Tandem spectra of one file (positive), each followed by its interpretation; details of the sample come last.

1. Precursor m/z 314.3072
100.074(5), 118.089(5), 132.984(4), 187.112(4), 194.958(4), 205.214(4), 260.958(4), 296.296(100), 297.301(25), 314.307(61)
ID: C19H40NO2+; most likely C19H39NO2 as [M+H]+. No structure assigned. A better scan would help confirm this. Elutes at 3.9 min.
Chance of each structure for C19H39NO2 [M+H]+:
  12-hydroxy-N-methyloctadecanamide, CCCCCCC(O)CCCCCCCCCCC(=O)NC (6%)
  3-hydroxy-N-methyloctadecanamide, CCCCCCCCCCCCCCCC(O)CC(=O)NC (4%)
  not listed (90%)
Peaks:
  296.296 = C19H38NO+ (loss of H2O)
  314.307 = precursor

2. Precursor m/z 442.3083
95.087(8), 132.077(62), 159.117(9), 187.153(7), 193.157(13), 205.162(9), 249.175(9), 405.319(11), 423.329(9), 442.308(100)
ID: Best ion formula, uncertain: C26H40N3O3+. Elutes at 4.1 min.
Chance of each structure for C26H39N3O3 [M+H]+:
  CCC=CCC=CCC=CCC=CCC=CCC=CCCC(=O)N(CC(=O)O)C(N)=NC (8%)
  CC1(O)CCC2(C)C(CCC3C2CCC2(C)C(C(=O)Cn4cc(C(N)=O)cn4)CCC32)C1 (4%)
  not listed (88%)
Peaks:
  95.087 = C7H11+
  132.077 = C4H10N3O2+
  159.117 = C12H15+
  193.157 = C8H21N2O3+
  205.162 = C14H21O+
  442.308 = precursor

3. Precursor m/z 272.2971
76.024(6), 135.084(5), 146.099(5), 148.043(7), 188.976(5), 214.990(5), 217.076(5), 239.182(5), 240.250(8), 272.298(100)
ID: Best ion formula, uncertain: C17H38NO+. A better scan would help confirm this. Elutes at 3.8 min.

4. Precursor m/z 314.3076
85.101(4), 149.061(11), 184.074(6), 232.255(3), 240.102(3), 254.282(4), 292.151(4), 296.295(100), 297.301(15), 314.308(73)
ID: C19H40NO2+; most likely C19H39NO2 as [M+H]+. No structure assigned. Elutes at 3.9 min.
Peaks:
  85.101 = C6H13+
  296.295 = C19H38NO+ (loss of H2O)
  314.308 = precursor

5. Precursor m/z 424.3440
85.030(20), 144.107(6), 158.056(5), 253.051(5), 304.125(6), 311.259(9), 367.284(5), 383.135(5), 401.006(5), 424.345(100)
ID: Ion formula C25H46NO4+; adduct and structure open. A better scan would help confirm this. Elutes at 4.3 min.

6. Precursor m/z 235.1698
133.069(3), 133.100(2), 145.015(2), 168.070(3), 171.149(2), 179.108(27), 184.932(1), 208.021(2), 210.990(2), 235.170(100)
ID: Best ion formula, uncertain: C15H23O2+. Elutes at 4.2 min.
Peaks:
  179.108 = C11H15O2+ (loss of C4H8)
  235.170 = precursor

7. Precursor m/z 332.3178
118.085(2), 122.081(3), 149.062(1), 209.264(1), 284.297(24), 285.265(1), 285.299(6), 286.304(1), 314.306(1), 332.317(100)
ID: Ion formula C19H42NO3+; adduct and structure open. A better scan would help confirm this. Elutes at 3.8 min.
Peaks:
  122.081 = C4H12NO3+
  284.297 = C18H38NO+ (loss of CH4O2)
  332.317 = precursor

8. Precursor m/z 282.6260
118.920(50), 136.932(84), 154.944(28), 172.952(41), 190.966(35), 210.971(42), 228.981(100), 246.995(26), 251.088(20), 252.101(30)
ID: Reads as inorganic or metal-containing ion. A better scan would help confirm this. Elutes at 3.8 min.

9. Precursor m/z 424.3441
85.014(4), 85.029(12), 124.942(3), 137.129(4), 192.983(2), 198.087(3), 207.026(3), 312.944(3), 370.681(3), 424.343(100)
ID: Ion formula C25H46NO4+; adduct and structure open. A better scan would help confirm this. Elutes at 4.3 min.

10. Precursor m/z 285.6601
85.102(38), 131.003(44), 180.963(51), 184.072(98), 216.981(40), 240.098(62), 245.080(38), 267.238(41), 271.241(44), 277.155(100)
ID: Small ions: 85.102 C6H13+. No formula scored well. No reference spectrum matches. Elutes at 4.2 min.

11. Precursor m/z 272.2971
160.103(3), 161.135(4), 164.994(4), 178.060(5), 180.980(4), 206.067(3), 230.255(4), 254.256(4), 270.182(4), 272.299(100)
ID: Best ion formula, uncertain: C17H38NO+. A better scan would help confirm this. Elutes at 3.8 min.

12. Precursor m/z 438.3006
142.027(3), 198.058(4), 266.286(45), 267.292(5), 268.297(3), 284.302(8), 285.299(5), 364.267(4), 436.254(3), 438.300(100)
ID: A weak lead: LPE O-16:1, C21H44NO6P, [M+H]+. Elutes at 4.3 min.
Peaks:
  142.027 = C2H9NO4P+
  266.286 = C18H36N+
  364.267 = C18H39NO4P+ (loss of C3H6O2)
  438.300 = precursor

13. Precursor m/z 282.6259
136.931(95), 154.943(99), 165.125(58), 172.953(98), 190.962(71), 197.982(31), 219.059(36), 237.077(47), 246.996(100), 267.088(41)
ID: Reads as inorganic or metal-containing ion. A better scan would help confirm this. Elutes at 3.8 min.

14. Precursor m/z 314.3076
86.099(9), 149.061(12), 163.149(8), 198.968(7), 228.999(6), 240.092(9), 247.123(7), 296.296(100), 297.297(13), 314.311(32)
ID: Best ion formula, uncertain: C19H40NO2+. Elutes at 4.0 min.
Peaks:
  163.149 = C12H19+
  296.296 = C19H38NO+ (loss of H2O)
  314.311 = precursor

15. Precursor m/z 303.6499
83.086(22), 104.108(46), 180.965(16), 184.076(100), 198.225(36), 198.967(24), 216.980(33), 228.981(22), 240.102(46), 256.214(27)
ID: Small ions: 83.086 C6H11+. No formula scored well. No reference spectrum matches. Elutes at 3.9 min.

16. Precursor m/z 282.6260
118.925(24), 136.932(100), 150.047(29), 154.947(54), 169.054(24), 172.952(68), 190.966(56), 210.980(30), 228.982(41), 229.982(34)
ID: Reads as inorganic or metal-containing ion. A better scan would help confirm this. Elutes at 3.9 min.

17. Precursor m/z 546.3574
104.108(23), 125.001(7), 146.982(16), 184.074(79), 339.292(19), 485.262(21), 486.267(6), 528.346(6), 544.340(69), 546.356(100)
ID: C28H53NO7P+; most likely C28H52NO7P as [M+H]+. No structure assigned. Likely class: Glycerophospholipids. Elutes at 4.2 min.
Peaks:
  104.108 = C5H14NO+
  125.001 = C2H6O4P+
  184.074 = C5H15NO4P+
  339.292 = C21H39O3+
  528.346 = C28H51NO6P+ (loss of H2O)
  546.356 = precursor

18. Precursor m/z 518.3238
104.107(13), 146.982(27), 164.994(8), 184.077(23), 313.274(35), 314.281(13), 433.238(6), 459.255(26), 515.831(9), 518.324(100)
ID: A weak lead: LPC 16:0, C24H50NO7P, [M+Na]+. Elutes at 4.0 min.
Peaks:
  104.107 = C5H14NO+
  146.982 = C2H5NaO4P+
  164.994 = C2H7NaO5P+
  184.077 = C12H10NO+
  313.274 = C19H37O3+
  433.238 = C19H39NaO7P+ (loss of C5H11N)
  459.255 = C21H41NaO7P+ (loss of C3H9N)
  518.324 = precursor

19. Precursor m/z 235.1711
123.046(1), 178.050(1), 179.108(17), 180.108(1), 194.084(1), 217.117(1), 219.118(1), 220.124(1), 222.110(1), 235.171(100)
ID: [M+H]+ of C15H22O2; best candidate, uncertain: 3,5-Ditert-butyl-4-hydroxybenzaldehyde, CC(C)(C)c1cc(C=O)cc(C(C)(C)C)c1O. A better scan would help confirm this. Elutes at 4.2 min.
Chance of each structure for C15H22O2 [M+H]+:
  3,5-Ditert-butyl-4-hydroxybenzaldehyde, CC(C)(C)c1cc(C=O)cc(C(C)(C)C)c1O (68%)
  3,5-Di-tert-butylsalicylaldehyde, CC(C)(C)c1cc(C=O)c(O)c(C(C)(C)C)c1 (14%)
  3,5-Di-tert-butylbenzoic acid, CC(C)(C)c1cc(C(=O)O)cc(C(C)(C)C)c1 (4%)
  not listed (14%)
Peaks:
  123.046 = C7H7O2+
  179.108 = C11H15O2+ (loss of C4H8)
  235.171 = precursor

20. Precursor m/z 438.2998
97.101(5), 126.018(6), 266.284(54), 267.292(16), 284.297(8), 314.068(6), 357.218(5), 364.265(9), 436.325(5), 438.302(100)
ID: A weak lead: LPE O-16:1, C21H44NO6P, [M+H]+. Elutes at 4.4 min.
Peaks:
  97.101 = C7H13+
  126.018 = C5H4NO3+
  266.284 = C18H36N+
  284.297 = C18H38NO+
  357.218 = C19H34O4P+ (loss of C2H11NO2)
  364.265 = C18H39NO4P+ (loss of C3H6O2)
  438.302 = precursor

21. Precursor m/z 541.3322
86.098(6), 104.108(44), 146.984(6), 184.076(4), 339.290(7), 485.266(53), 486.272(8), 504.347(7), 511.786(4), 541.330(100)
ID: Small ions: 104.108 C5H14NO+, 86.098 C5H12N+. Possible markers: 104.108 (choline). No formula scored well. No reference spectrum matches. Elutes at 4.4 min.

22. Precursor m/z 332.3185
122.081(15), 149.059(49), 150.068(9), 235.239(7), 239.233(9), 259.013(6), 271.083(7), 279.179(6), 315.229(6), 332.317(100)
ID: Best ion formula, uncertain: C19H42NO3+. A better scan would help confirm this. Elutes at 3.7 min.

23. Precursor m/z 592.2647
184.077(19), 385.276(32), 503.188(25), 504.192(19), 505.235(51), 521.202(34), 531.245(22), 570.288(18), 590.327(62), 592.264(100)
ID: Ion formula C28H44NNaO9P+; adduct and structure open. Likely class: Glycerophospholipids. This ion alone may not settle the call. Elutes at 3.8 min.
Peaks:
  184.077 = C12H10NO+
  503.188 = C24H33NaO8P+ (loss of C4H11NO)
  592.264 = precursor

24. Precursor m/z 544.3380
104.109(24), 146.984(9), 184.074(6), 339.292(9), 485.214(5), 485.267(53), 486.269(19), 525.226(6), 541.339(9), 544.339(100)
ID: A weak lead: LPC 18:1, C26H52NO7P, [M+Na]+. Elutes at 4.5 min.
Peaks:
  104.109 = C5H14NO+
  485.267 = C23H43NaO7P+ (loss of C3H9N)
  544.339 = precursor

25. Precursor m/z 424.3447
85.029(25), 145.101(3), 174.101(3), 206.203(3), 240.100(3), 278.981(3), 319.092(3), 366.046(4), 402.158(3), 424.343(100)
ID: Ion formula C25H46NO4+; adduct and structure open. Likely class: Fatty Acyls. A better scan would help confirm this. Elutes at 4.2 min.
Peaks:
  85.029 = C4H5O2+
  145.101 = C11H13+
  424.343 = precursor

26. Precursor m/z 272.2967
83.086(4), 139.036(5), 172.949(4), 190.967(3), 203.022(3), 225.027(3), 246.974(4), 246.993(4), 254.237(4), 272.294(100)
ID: Best ion formula, uncertain: C17H38NO+. A better scan would help confirm this. Elutes at 3.8 min.

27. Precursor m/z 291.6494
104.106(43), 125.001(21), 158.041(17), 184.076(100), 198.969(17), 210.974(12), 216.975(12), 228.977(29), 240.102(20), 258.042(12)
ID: No formula scored well. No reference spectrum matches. Elutes at 3.9 min.

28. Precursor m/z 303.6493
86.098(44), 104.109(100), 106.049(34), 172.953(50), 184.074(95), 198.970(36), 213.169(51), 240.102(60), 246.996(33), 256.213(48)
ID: Small ions: 86.098 C5H12N+. No formula scored well. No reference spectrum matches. Elutes at 3.9 min.

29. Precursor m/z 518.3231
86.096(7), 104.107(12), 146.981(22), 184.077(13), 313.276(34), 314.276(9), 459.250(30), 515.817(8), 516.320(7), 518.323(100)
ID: Likely the lipid LPC 16:0 (C24H50NO7P, [M+Na]+). Elutes at 4.0 min.
Peaks:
  86.096 = C5H12N+
  104.107 = C5H14NO+
  146.981 = C2H5NaO4P+
  184.077 = C12H10NO+
  313.276 = C19H37O3+
  459.250 = C21H41NaO7P+ (loss of C3H9N)

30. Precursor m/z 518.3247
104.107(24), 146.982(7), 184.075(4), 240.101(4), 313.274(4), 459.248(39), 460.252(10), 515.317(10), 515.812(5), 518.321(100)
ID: Likely the lipid LPC 16:0 (C24H50NO7P, [M+Na]+). Elutes at 4.1 min.
Peaks:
  104.107 = C5H14NO+
  146.982 = C2H5NaO4P+
  313.274 = C19H37O3+
  459.248 = C21H41NaO7P+ (loss of C3H9N)
  518.321 = precursor

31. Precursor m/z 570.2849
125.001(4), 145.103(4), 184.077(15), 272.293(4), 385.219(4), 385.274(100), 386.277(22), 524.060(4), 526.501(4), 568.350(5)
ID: Best ion formula, uncertain: C28H45NO9P+. Elutes at 3.7 min.

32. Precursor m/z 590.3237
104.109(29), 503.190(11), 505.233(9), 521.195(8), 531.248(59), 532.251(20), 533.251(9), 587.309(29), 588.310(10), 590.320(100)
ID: A weak lead: LPC 22:6, C30H50NO7P, [M+Na]+. Elutes at 3.9 min.
Peaks:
  104.109 = C5H14NO+
  505.233 = C25H39NaO7P+ (loss of C5H11N)
  531.248 = C27H41NaO7P+ (loss of C3H9N)
  590.320 = precursor

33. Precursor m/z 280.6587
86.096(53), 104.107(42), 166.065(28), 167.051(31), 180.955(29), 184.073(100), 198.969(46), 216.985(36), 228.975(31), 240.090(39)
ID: No formula scored well. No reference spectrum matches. Elutes at 4.4 min.

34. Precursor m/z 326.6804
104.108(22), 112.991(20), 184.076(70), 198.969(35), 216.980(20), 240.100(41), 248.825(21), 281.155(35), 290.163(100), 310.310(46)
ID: Small ions: 104.108 C5H14NO+. Possible markers: 104.108 (choline). No formula scored well. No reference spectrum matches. Elutes at 4.4 min.

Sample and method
Source: Mus musculus
MS platform: maXis
Material: brain
Treatment: saline, Streptococcus
Data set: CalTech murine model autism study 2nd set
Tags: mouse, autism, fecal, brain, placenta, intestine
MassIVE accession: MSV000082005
